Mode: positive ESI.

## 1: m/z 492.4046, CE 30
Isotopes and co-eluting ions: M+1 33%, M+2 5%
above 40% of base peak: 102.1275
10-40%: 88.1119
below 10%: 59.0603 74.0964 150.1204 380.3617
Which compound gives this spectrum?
Best ion formula, uncertain: C30H54NO4+. (p = 0.65). It comes off at 20.0 min.
Assigned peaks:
m/z 88.1119 C5H14N+
m/z 102.1275 C6H16N+

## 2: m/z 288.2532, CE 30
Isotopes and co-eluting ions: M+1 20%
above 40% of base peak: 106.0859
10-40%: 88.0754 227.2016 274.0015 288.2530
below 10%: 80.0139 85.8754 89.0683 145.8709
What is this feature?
Formula candidates: C16H34NO3+ 0.60. If right, neutral C16H33NO3, [M+H]+. Under C16H34NO3+: peaks explained: 106.0859 C4H12NO2+, 88.0754 C4H10NO+. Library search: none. It comes off at 20.0 min.

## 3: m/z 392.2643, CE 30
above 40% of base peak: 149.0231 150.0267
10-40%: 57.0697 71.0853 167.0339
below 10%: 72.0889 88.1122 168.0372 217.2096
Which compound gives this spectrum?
Low-mass fragments fit 88.1122 C5H14N+, 71.0853 C5H11+, 57.0697 C4H9+. No formula scored well. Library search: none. The spectrum may be mixed. It comes off at 20.0 min.

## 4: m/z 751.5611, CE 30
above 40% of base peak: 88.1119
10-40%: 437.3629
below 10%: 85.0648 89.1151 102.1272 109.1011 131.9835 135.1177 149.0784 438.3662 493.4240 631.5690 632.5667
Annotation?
Low-mass fragments fit 109.1011 C8H13+, 88.1119 C5H14N+. No formula scored well. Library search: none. The spectrum may be mixed. It comes off at 20.0 min.

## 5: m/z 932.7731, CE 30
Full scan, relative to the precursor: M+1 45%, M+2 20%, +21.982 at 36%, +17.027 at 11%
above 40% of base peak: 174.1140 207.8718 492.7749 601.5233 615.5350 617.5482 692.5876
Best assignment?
Best ion formula, uncertain: C60H102NO6+. This scan alone may not settle the call. It comes off at 20.0 min.

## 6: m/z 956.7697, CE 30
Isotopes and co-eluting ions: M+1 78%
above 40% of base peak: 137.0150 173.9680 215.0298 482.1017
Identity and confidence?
Ion formula C62H102NO6+; adduct and structure open. This scan alone may not settle the call. Some main peaks are unassigned, so the spectrum may be mixed. It comes off at 20.0 min.

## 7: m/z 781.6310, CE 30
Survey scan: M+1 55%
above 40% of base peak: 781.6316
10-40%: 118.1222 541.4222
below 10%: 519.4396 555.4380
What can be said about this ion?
Best ion formula, uncertain: C48H86NaO6+. It comes off at 20.0 min.
Assigned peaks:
m/z 519.4396 C33H59O4+
m/z 541.4222 C33H58NaO4+
m/z 555.4380 C34H60NaO4+
m/z 781.6316 precursor

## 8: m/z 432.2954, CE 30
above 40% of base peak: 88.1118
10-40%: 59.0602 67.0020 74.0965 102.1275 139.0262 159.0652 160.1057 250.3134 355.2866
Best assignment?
Best ion formula, uncertain: C22H42NO7+. (p = 0.72) The spectrum may be mixed. It comes off at 20.0 min.
Assigned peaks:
m/z 67.0020 H3O4+
m/z 74.0965 C4H12N+
m/z 88.1118 C5H14N+
m/z 102.1275 C6H16N+
m/z 139.0262 C6H5NO3+•
m/z 159.0652 C7H11O4+
Candidates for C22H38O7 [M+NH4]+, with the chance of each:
Ascorbyl palmitate, CCCCCCCCCCCCCCCC(=O)OCC(O)C1OC(=O)C(O)=C1O, p=14%
none of these, p=86%

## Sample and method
Species: Caenorhabditis elegans
MS platform: Thermo Orbitrap ID-X Tribrid
Study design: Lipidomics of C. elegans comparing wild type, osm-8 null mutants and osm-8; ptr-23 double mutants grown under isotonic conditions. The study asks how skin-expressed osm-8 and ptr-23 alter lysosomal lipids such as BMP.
Method: positive mode lipidomics, C18
Time: day 1 adult
Material: whole worms (day 1 adults)
Medium: NGM plates with OP50, 51 mM NaCl
Genotype: osm-8(dr170) mutant
Dataset: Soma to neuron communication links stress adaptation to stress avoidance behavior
